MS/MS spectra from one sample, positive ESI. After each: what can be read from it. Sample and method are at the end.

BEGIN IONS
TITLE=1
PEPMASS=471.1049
90.9472 94
115.0349 73
124.1178 75
140.1429 49
142.9930 60
173.0335 48 C9H5N2O2+
176.1461 57
202.1018 81
208.9738 70
214.0070 68
216.1147 79
225.9052 49
243.9553 83
244.1603 74
245.1149 75
247.0466 999
247.0806 132
247.2171 57
248.0497 148
249.9722 91
265.0527 62
284.2006 69
290.1769 59
292.9739 54
304.9383 49
324.2261 63
326.1009 64
338.9804 67
361.0131 64
372.0345 51
385.1934 78
388.8460 60
390.9579 65
415.2418 53
459.9775 69
469.1855 51
END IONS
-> [2M+Na]+ of C13H8N2O2; best candidate, uncertain: phenazine-1-carboxylic acid, O=C(O)c1cccc2nc3ccccc3nc12. This ion alone may not settle the call. Estimated probability 0.50. RT = 4.7 min

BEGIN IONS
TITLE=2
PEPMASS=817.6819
86.0902 71
140.9630 95
163.0640 62
171.1272 91
171.1454 59
184.0723 999
185.0723 124
204.0743 69
239.0864 69
243.0340 80
257.1067 63
264.2705 88
270.9599 62
293.1270 79
308.8630 63
324.2654 91
334.6606 59
359.2738 70 C27H35+
367.3331 65
373.0973 67
380.2503 57
398.3546 59
430.8231 63
454.7567 57
459.2571 59
462.1672 57
472.9866 62
500.4337 76
587.0775 83
592.2476 58
616.8121 74
633.5903 62
665.9501 59
672.9968 58
675.6243 67
815.6825 100
END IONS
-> Tentatively the lipid PC O-38:2 (C46H90NO7P, [M+NH4]+). A better scan would help confirm this. Estimated probability 0.70. RT = 6.6 min

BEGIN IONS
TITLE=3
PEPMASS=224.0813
89.0424 126
107.0568 103
119.0436 82
121.9810 84
128.0478 78 C9H6N+
146.0521 103
152.0449 187
153.0448 141
154.0385 122
156.0882 63
170.0653 86
171.0518 111
179.0597 999 C12H7N2+
180.0601 116
181.0744 330 C12H9N2+
183.0540 53 C11H7N2O+
197.0086 122
207.0547 227 C13H7N2O+
208.0495 109
END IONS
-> [M+H]+ of C13H9N3O, probably phenazine-1-carboxamide, NC(=O)c1cccc2nc3ccccc3nc12. Likely class: Diazanaphthalenes. Estimated probability 0.88. RT = 4.2 min.
Candidates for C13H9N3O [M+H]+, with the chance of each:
phenazine-1-carboxamide, NC(=O)c1cccc2nc3ccccc3nc12: 0.88
something else: 0.12

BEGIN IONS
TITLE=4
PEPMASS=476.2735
51.0217 89
76.0167 111
83.0844 136 C6H11+
93.0636 100
95.0878 141
97.0973 194
104.9994 143
115.0710 109
120.9658 236
125.0935 219 C6H14NaO+
135.1147 90
136.9278 121
138.9731 106
145.9969 143 C2H6NNaO3P+
153.1316 89
167.0865 104
175.1500 89
194.9988 189
245.0709 102
246.0086 98
254.9275 98
275.9332 98
292.1472 121
313.2742 396 C19H37O3+
314.2756 177
331.2509 134
332.2369 119
359.3337 96
375.0000 128
407.1308 104
415.2228 117 C19H37NaO6P+
416.2214 164
433.2305 999 C19H39NaO7P+
434.2403 273
435.2425 213
442.1984 126
END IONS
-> Likely formula C21H44NO7P ([M+Na]+, ion C21H44NNaO7P+). Likely class: Glycerophospholipids. Estimated probability 0.81. RT = 6.5 min

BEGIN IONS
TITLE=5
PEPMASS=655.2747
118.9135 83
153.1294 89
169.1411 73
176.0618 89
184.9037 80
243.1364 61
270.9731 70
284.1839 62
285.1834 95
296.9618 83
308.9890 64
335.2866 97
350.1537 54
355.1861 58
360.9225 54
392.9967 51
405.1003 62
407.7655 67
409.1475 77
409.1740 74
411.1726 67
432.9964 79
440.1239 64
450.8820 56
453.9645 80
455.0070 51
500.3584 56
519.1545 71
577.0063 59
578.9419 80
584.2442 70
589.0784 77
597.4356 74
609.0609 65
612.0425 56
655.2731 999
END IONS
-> Best ion formula, uncertain: C36H39N4O8+. RT = 5.3 min

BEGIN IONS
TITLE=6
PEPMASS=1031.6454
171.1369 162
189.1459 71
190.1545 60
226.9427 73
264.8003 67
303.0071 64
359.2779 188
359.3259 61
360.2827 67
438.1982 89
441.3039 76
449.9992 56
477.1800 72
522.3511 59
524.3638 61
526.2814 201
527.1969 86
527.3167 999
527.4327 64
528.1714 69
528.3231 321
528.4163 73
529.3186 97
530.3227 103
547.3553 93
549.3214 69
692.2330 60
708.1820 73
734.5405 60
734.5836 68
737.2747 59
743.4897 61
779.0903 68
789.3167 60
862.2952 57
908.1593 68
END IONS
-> Best ion formula, uncertain: C52H96NaO18+. A better scan would help confirm this. Much of the strong signal is not assigned to this ion. RT = 7.3 min

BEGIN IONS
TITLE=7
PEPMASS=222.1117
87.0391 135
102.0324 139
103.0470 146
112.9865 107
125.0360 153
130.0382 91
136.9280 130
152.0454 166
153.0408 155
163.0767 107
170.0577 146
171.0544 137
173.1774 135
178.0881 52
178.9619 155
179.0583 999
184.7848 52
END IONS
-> Formula candidates: C12H16NO3+ (33% of fragment height). RT = 4.4 min

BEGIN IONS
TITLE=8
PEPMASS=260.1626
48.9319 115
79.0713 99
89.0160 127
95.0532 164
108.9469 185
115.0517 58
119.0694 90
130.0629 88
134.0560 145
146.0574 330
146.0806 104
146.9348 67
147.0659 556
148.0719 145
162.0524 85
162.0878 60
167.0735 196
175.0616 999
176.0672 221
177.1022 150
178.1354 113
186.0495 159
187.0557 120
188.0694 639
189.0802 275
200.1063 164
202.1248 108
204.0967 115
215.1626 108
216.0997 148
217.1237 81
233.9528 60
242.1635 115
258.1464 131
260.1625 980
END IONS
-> Likely formula C16H21NO2 ([M+H]+, ion C16H22NO2+). RT = 7.3 min

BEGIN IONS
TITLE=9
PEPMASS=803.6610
104.1049 53
111.0361 62
124.9941 53
155.1829 50
184.0722 999
185.0748 110
186.0787 64
194.0259 69
195.0074 117
201.1146 70
211.0465 59 C5H12N2O5P+
211.1288 54
226.0426 46
252.2717 56
256.9504 49
265.2506 57 C18H33O+
277.2062 49
324.1400 57
339.2827 81
366.1414 67
375.2968 47
385.0722 75
461.2103 57
462.2633 52
575.4980 81
580.1810 50
599.4952 60
617.5292 51
626.4869 58
653.4101 50
659.6053 54
661.6136 115
748.4686 83
793.9827 68
800.6143 61
801.6698 47
END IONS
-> Best ion formula, uncertain: C45H92N2O7P+. Estimated probability 0.75. RT = 8.0 min

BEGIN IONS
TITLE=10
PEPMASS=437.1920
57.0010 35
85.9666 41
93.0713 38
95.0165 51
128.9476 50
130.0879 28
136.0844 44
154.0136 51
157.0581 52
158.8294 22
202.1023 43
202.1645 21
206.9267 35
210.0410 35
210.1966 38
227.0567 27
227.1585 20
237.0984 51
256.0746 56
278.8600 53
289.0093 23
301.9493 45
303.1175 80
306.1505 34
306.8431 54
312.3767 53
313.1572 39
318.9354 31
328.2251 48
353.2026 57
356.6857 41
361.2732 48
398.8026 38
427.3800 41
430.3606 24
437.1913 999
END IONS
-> Best ion formula, uncertain: C24H30NaO6+. A better scan would help confirm this. RT = 5.8 min

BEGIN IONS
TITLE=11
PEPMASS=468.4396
84.0749 85
85.1024 105
102.0902 366 C5H12NO+
103.0893 101
109.1006 98 C8H13+
123.1186 100
140.0681 151
141.0715 81
163.0105 98
168.9237 86
173.0778 77
181.0929 72
184.0449 83
184.1716 85
195.9995 72
239.1415 81
260.1692 115
311.2929 667 C20H39O2+
312.2969 191
313.2972 105
328.3238 281
337.3824 100 C24H49+
351.3111 126
363.1234 80
368.2134 103
368.3509 999 C23H46NO2+
369.3564 252
370.3565 74
375.9438 77
395.4236 88 C27H55O+
402.2998 101
404.3439 88
417.3342 111
448.2975 74
466.3988 97
468.4379 270 C29H58NO3+ precursor
END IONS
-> Best ion formula, uncertain: C29H58NO3+. Estimated probability 0.83. RT = 8.2 min

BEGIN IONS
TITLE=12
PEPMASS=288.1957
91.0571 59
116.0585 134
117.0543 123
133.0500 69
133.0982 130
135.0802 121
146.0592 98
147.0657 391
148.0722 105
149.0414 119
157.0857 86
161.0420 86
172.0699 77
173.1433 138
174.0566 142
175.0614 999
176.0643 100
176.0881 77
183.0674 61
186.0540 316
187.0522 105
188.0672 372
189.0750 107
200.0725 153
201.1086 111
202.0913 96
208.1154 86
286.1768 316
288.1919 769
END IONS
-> No confident match or formula. RT = 8.3 min

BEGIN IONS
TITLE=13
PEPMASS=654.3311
121.0934 89
125.0698 81
132.1047 74
133.0906 82
147.1062 64
152.0709 66 C8H10NO2+
161.1301 98
169.9305 65
190.1686 94
237.1599 78 C11H26O3P+
264.2577 71
295.1010 77
309.0937 69
310.1711 69
323.2675 66 C17H40O3P+
325.2686 69
337.0201 119
393.0845 111 C15H23O8P2+
393.1288 86
394.0799 64 C14H22NO8P2+
415.2498 75
469.1160 98 C21H27O8P2+
505.3286 64
525.1780 356 C25H35O8P2+
526.1974 71
527.1888 75
530.9383 98
581.2443 999 C29H43O8P2+
581.3179 146
582.2436 214
583.2473 94
591.1209 67
637.1754 70
637.3012 902 C33H51O8P2+
637.4565 75
638.3041 540
END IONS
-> Best ion formula, uncertain: C33H54NO8P2+. This spectrum alone may not be enough to confirm it. Estimated probability 0.67. RT = 8.5 min.
Candidates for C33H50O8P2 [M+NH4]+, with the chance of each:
CC(C)(C)c1ccc(OP2(=O)OCC3(CO2)COP(=O)(Oc2ccc(C(C)(C)C)cc2C(C)(C)C)OC3)c(C(C)(C)C)c1: 0.34
something else: 0.66

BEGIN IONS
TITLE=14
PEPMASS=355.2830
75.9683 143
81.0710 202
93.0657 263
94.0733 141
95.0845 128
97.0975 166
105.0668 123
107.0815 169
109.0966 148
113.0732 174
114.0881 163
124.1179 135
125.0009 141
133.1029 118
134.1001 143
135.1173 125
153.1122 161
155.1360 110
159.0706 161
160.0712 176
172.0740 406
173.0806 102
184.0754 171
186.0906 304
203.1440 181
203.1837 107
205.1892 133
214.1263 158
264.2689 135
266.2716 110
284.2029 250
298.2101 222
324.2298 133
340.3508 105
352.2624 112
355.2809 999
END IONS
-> By mass alone: 135.1173 C10H15+, 81.0710 C6H9+. RT = 7.9 min

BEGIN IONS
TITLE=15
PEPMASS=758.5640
86.0957 45 C5H12N+
97.0622 46
98.9792 48
138.0701 48
140.0699 101 C7H10NO2+
150.1404 56
151.1114 76 C10H15O+
160.0319 46
167.0610 40
168.9807 40
184.0715 999
185.0753 101
185.1308 39
186.0733 39
187.0807 60
200.0672 48 C5H15NO5P+
203.0476 39
204.0573 40
264.2673 41 C18H34N+
276.8688 42
277.2172 128 C18H29O2+
295.2188 57
301.2005 45 C16H29O5+
320.2560 43 C20H34NO2+
351.2443 45
402.1487 44
481.0840 42
520.5095 51 C34H66NO2+
577.5153 74 C37H69O4+
617.5239 57 C36H74O5P+
618.5228 56
624.8411 40
659.5018 53 C37H72O7P+
697.5269 40
746.6274 46
754.6555 40
END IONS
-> Likely formula C42H80NO8P ([M+H]+, ion C42H81NO8P+). Likely class: Glycerophospholipids. Estimated probability 0.75. RT = 8.5 min

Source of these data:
Study organism: Homo sapiens
Mass spectrometer: maXis
Preparation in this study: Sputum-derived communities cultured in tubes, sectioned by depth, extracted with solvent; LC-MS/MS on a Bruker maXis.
Material: sputum culture section
Treatment: untreated
Dataset: 3D WinCF Tubes
MassIVE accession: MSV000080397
